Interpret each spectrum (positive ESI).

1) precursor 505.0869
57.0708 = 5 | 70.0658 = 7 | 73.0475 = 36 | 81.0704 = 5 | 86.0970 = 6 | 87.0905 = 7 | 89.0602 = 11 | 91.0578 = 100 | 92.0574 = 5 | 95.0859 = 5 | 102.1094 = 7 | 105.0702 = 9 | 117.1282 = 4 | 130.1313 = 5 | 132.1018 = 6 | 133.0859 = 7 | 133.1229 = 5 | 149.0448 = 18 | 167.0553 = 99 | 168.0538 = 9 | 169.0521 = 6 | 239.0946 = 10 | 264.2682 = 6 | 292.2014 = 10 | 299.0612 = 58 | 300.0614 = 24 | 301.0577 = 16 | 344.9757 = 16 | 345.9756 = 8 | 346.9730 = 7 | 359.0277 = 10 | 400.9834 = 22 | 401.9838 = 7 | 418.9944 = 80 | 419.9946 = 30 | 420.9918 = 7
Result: Small ions: 133.1229 C7H17O2+, 105.0702 C8H9+, 89.0602 C4H9O2+, 86.0970 C5H12N+, 81.0704 C6H9+, 70.0658 C4H8N+. Retention 2.0 min. Collision energy 30.

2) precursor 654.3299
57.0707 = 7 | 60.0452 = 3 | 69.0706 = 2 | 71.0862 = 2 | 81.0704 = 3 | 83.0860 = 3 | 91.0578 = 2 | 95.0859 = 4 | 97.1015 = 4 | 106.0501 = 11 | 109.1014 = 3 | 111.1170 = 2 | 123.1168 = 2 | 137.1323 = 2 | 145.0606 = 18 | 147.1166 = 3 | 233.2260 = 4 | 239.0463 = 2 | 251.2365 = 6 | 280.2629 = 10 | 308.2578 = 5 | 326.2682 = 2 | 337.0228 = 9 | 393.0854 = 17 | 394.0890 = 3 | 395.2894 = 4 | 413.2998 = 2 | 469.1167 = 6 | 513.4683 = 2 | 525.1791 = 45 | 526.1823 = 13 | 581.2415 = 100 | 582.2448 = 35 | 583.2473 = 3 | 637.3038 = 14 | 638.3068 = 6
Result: Candidate ion formulas, none certain: C36H48NO10+ (score 0.13, explains 91%). Precursor loses NH3 to 637.3038. Small ions: 145.0606 C5H9N2O3+, 106.0501 C3H8NO3+, 57.0707 C4H9+. Retention 2.1 min. Collision energy 30.

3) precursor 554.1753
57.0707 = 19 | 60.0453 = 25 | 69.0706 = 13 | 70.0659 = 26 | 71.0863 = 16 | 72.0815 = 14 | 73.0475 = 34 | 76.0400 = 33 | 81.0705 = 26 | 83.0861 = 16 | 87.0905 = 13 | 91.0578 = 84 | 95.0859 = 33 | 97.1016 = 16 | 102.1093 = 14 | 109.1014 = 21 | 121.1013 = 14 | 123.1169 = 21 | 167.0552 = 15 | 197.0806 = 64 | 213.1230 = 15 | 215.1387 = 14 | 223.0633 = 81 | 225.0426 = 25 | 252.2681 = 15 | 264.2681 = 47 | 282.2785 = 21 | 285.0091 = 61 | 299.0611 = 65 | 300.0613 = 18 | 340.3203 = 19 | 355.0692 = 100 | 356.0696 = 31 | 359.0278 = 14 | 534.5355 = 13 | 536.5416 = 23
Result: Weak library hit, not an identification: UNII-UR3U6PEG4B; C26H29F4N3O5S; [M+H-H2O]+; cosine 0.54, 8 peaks. Small ions: 123.1169 C9H15+, 121.1013 C9H13+, 109.1014 C8H13+, 97.1016 C7H13+, 95.0859 C7H11+, 83.0861 C6H11+, 81.0705 C6H9+, 76.0400 C2H6NO2+, 72.0815 C4H10N+, 71.0863 C5H11+, 70.0659 C4H8N+, 69.0706 C5H9+, 60.0453 C2H6NO+, 57.0707 C4H9+. Retention 2.1 min. Collision energy 30.

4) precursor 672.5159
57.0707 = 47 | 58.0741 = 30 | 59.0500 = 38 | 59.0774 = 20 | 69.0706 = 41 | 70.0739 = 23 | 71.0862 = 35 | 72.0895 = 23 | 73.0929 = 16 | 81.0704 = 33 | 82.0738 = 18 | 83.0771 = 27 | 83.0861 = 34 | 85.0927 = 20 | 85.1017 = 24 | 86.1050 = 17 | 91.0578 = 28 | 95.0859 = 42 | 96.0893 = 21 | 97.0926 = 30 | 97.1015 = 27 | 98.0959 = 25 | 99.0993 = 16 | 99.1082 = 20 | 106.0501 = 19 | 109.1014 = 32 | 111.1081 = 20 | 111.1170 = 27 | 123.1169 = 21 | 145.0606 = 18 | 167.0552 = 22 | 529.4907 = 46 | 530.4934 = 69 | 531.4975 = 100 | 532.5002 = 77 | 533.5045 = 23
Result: Precursor loses C2H8NO4P to 531.4975. Small ions: 145.0606 C5H9N2O3+, 123.1169 C9H15+, 111.1170 C8H15+, 109.1014 C8H13+, 106.0501 C3H8NO3+, 98.0959 C6H12N+, 97.1015 C7H13+, 95.0859 C7H11+, 85.1017 C6H13+, 83.0861 C6H11+, 81.0704 C6H9+, 71.0862 C5H11+, 69.0706 C5H9+, 59.0500 C3H7O+, 57.0707 C4H9+. Retention 2.1 min. Collision energy 30.

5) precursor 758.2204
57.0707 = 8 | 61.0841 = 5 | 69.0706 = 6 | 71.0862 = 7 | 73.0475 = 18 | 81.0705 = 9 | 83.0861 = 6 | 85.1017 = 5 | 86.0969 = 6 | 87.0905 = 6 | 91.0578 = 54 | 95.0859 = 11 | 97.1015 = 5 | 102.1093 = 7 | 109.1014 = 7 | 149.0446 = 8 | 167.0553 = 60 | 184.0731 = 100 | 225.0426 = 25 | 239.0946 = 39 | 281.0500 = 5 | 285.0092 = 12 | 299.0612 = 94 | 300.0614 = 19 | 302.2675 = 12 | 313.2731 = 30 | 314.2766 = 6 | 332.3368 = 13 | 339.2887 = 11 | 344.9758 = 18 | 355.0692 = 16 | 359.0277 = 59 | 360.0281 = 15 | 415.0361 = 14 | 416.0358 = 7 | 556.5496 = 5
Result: Likely siloxane background ion. Retention 2.1 min. Collision energy 30.

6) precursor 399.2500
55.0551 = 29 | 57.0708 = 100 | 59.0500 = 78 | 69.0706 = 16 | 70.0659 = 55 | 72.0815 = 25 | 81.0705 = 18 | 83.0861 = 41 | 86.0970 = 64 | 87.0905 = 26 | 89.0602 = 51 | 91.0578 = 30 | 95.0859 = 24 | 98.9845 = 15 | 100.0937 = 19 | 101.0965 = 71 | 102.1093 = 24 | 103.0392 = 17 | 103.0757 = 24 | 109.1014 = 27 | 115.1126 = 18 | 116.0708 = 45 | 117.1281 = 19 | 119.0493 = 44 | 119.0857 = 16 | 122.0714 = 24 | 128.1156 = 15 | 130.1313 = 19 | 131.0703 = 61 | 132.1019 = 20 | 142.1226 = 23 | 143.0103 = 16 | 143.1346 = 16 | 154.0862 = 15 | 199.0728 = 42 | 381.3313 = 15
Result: Small ions: 119.0857 C9H11+, 117.1281 C7H17O+, 116.0708 C5H10NO2+, 115.1126 C7H15O+, 109.1014 C8H13+, 103.0392 C4H7O3+, 101.0965 C6H13O+, 95.0859 C7H11+, 89.0602 C4H9O2+, 86.0970 C5H12N+, 83.0861 C6H11+, 81.0705 C6H9+, 72.0815 C4H10N+, 70.0659 C4H8N+, 69.0706 C5H9+, 59.0500 C3H7O+, 57.0708 C4H9+, 55.0551 C4H7+. Retention 2.1 min. Collision energy 30.

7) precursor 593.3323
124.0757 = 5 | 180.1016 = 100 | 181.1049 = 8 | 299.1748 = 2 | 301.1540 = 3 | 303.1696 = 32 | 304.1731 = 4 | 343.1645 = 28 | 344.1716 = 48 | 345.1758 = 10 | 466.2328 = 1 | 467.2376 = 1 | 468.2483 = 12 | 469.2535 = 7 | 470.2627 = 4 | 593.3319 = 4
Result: [M+H]+ of C33H44N4O6; a weak lead is Urobilinogen, CCC1=C(C)C(Cc2[nH]c(Cc3[nH]c(CC4NC(=O)C(C)=C4CC)c(C)c3CCC(=O)O)c(CCC(=O)O)c2C)NC1=O or something close to it. Likely class: Tetrapyrroles and derivatives. Retention 2.1 min. Collision energy 30.
Peak assignments: 593.3319 C33H45N4O6+ (precursor); 468.2483 C26H34N3O5+; 344.1716 C14H24N4O6+•; 343.1645 C19H23N2O4+; 303.1696 C17H23N2O3+; 180.1016 C10H14NO2+; 124.0757 C7H10NO+
Candidates for C33H44N4O6 [M+H]+, with the chance of each: 38% Urobilinogen, CCC1=C(C)C(Cc2[nH]c(Cc3[nH]c(CC4NC(=O)C(C)=C4CC)c(C)c3CCC(=O)O)c(CCC(=O)O)c2C)NC1=O; 6% CCC1=C(C)C(Cc2[nH]c(Cc3[nH]c(CC4NC(=O)C(CC)=C4C)c(C)c3CCC(=O)O)c(CCC(=O)O)c2C)NC1=O; 56% not listed

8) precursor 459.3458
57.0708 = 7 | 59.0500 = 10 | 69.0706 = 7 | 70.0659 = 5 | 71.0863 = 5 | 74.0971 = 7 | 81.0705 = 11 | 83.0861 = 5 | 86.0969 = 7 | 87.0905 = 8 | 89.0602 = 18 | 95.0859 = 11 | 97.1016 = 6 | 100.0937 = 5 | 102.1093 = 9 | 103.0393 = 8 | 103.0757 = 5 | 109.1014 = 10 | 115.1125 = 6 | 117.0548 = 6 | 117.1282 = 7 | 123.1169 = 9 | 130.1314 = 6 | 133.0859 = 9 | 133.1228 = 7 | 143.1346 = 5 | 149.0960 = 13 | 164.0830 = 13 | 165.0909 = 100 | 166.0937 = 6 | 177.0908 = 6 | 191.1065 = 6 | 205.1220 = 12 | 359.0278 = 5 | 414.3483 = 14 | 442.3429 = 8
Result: C29H47O4+; most likely C29H46O4 as [M+H]+. No structure assigned. Retention 2.1 min. Collision energy 30.
Peak assignments: 414.3483 C28H46O2+•; 205.1220 C13H17O2+; 191.1065 C12H15O2+; 177.0908 C11H13O2+; 165.0909 C10H13O2+; 164.0830 C10H12O2+•; 149.0960 C10H13O+; 133.1228 C7H17O2+; 123.1169 C9H15+; 117.1282 C7H17O+; 117.0548 C5H9O3+; 115.1125 C7H15O+; 109.1014 C8H13+; 103.0757 C5H11O2+; 103.0393 C4H7O3+; 97.1016 C7H13+; 95.0859 C7H11+; 83.0861 C6H11+; 81.0705 C6H9+; 71.0863 C5H11+; 69.0706 C5H9+; 59.0500 C3H7O+; 57.0708 C4H9+

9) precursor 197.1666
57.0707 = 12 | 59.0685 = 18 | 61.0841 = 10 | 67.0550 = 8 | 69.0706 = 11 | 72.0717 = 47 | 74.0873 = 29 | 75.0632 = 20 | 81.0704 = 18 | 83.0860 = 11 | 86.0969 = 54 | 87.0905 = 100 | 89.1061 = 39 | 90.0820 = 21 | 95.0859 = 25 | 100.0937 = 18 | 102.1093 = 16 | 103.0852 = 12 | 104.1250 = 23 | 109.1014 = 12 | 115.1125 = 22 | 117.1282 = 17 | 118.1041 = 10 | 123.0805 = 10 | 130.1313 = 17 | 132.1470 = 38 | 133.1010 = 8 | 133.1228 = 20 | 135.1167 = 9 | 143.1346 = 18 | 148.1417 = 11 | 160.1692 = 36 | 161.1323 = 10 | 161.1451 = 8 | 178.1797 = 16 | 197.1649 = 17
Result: Precursor loses 3 H2O to 143.1346. Small ions: 135.1167 C10H15+, 117.1282 C7H17O+, 115.1125 C7H15O+, 109.1014 C8H13+, 95.0859 C7H11+, 86.0969 C5H12N+, 83.0860 C6H11+, 81.0704 C6H9+, 69.0706 C5H9+, 67.0550 C5H7+, 57.0707 C4H9+. Retention 2.1 min. Collision energy 30.

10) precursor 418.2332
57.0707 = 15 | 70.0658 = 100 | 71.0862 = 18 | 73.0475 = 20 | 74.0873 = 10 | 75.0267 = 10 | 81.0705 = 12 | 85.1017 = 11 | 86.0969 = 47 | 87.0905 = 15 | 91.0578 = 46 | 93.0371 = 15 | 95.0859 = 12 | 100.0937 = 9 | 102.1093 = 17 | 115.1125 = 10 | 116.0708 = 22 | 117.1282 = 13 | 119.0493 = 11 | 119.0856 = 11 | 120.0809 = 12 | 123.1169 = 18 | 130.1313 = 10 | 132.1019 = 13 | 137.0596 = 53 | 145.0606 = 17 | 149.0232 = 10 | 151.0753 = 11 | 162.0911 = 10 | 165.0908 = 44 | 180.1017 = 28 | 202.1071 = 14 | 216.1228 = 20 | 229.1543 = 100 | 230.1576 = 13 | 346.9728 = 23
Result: Candidate ion formulas, none certain: C22H32N3O5+ (score 0.19, explains 70%). Small ions: 145.0606 C5H9N2O3+, 123.1169 C9H15+, 120.0809 C8H10N+, 119.0856 C9H11+, 117.1282 C7H17O+, 116.0708 C5H10NO2+, 115.1125 C7H15O+, 95.0859 C7H11+, 86.0969 C5H12N+, 85.1017 C6H13+, 81.0705 C6H9+, 71.0862 C5H11+, 70.0658 C4H8N+, 57.0707 C4H9+. Retention 2.1 min. Collision energy 30.

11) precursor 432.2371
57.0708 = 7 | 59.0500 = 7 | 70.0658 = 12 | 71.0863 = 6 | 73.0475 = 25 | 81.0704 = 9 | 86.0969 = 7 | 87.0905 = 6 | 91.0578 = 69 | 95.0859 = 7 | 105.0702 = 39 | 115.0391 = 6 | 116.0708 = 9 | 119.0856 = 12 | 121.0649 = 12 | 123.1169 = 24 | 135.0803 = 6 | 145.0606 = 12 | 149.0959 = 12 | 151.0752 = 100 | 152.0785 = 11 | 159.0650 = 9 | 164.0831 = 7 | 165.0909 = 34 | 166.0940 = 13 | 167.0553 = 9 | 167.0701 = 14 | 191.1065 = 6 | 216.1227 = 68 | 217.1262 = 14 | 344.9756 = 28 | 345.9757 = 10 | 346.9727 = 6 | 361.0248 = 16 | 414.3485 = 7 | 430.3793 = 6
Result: Small ions: 145.0606 C5H9N2O3+, 123.1169 C9H15+, 119.0856 C9H11+, 116.0708 C5H10NO2+, 115.0391 C5H7O3+, 105.0702 C8H9+, 95.0859 C7H11+, 86.0969 C5H12N+, 81.0704 C6H9+, 71.0863 C5H11+, 70.0658 C4H8N+, 59.0500 C3H7O+, 57.0708 C4H9+. Retention 2.1 min. Collision energy 30.

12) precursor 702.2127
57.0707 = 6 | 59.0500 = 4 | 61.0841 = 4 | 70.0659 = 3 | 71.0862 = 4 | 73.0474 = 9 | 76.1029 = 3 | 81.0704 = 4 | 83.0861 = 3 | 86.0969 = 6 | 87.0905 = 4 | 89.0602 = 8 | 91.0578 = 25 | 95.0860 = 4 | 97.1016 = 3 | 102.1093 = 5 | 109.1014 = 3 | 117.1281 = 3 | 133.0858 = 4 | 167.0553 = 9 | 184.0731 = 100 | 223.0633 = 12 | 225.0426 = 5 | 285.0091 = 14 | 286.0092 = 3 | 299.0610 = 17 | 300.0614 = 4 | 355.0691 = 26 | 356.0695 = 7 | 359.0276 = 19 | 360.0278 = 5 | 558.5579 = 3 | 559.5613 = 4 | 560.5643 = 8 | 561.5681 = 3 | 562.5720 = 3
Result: Likely siloxane background ion. Retention 2.1 min. Collision energy 30.

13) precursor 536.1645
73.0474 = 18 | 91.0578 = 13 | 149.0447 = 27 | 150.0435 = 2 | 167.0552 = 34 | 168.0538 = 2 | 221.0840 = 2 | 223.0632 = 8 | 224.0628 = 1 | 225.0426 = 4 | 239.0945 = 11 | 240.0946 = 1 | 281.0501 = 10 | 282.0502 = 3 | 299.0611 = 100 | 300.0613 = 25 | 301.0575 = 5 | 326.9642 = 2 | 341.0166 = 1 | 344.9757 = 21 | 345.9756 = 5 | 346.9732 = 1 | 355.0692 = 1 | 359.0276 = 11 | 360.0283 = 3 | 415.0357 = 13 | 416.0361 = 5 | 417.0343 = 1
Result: Likely siloxane background ion. Retention 2.1 min. Collision energy 30.

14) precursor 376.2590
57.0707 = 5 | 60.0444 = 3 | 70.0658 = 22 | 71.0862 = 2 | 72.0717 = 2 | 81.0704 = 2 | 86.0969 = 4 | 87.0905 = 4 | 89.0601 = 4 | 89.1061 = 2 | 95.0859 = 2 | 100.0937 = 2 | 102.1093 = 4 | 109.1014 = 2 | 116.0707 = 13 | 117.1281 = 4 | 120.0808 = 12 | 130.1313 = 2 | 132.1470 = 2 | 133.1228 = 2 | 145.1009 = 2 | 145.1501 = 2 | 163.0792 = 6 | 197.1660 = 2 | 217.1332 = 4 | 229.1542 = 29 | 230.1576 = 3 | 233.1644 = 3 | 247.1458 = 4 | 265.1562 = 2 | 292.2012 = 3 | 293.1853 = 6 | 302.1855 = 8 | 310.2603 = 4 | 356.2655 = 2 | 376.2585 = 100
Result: Tentative composition C21H34N3O3+. The spectrum may be mixed. Retention 2.1 min. Collision energy 30.
Peak assignments: 376.2585 C21H34N3O3+ (precursor); 302.1855 C17H24N3O2+; 293.1853 C16H25N2O3+; 292.2012 C16H26N3O2+; 265.1562 C14H21N2O3+; 247.1458 C14H19N2O2+; 233.1644 C14H21N2O+; 229.1542 C11H21N2O3+; 217.1332 C13H17N2O+; 197.1660 C11H21N2O+; 145.1009 C11H13+; 133.1228 C7H17O2+; 120.0808 C8H10N+; 117.1281 C7H17O+; 116.0707 C5H10NO2+; 109.1014 C8H13+; 95.0859 C7H11+; 86.0969 C5H12N+; 81.0704 C6H9+; 71.0862 C5H11+; 70.0658 C4H8N+; 60.0444 C2H6NO+; 57.0707 C4H9+
Candidates for C21H33N3O3 [M+H]+, with the chance of each: 26% CC(C)(C)C(=O)Nc1cc(NC(=O)C(C)(C)C)cc(NC(=O)C(C)(C)C)c1; 74% not listed

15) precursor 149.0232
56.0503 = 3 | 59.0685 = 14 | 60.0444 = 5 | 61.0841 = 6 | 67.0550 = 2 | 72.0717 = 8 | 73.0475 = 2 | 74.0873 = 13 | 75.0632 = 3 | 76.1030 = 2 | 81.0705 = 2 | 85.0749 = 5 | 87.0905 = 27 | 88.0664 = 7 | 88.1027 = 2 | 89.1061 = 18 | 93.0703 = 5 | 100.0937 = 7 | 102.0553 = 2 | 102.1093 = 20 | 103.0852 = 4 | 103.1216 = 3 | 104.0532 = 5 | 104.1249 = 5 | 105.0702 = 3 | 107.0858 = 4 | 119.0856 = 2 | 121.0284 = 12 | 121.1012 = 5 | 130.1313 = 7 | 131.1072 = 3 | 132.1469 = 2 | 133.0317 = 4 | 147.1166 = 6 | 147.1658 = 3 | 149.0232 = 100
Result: Tentative composition C8H5O3+. The spectrum may be mixed. Retention 2.1 min. Collision energy 30.

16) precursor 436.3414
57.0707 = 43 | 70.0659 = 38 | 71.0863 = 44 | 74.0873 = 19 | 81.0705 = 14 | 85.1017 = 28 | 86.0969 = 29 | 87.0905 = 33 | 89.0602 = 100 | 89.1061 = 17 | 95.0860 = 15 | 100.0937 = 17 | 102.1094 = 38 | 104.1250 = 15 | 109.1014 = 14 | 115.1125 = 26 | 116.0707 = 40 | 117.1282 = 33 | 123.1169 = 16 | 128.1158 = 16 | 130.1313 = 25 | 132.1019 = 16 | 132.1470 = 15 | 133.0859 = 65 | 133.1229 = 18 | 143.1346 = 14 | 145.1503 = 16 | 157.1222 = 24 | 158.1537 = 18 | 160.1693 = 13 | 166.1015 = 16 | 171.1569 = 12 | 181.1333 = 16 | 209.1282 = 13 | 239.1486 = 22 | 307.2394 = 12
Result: Tentative composition C26H46NO4+. Retention 2.1 min. Collision energy 30.
Peak assignments: 160.1693 C9H22NO+; 158.1537 C9H20NO+; 157.1222 C9H17O2+; 133.1229 C7H17O2+; 132.1019 C6H14NO2+; 123.1169 C9H15+; 117.1282 C7H17O+; 116.0707 C5H10NO2+; 115.1125 C7H15O+; 109.1014 C8H13+; 95.0860 C7H11+; 86.0969 C5H12N+; 85.1017 C6H13+; 81.0705 C6H9+; 71.0863 C5H11+; 70.0659 C4H8N+; 57.0707 C4H9+

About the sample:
Organism: Mus musculus gut microbiota
Instrument: Thermo Q Exactive Orbitrap
Study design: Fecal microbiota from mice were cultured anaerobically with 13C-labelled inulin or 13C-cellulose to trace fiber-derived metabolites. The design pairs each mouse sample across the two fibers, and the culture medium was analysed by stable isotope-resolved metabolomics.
Treatment: 13C-cellulose
Method: HILIC positive mode
Material: culture medium of fecal microbiota
Dose: 4 g/L
Time: 24 h
Study: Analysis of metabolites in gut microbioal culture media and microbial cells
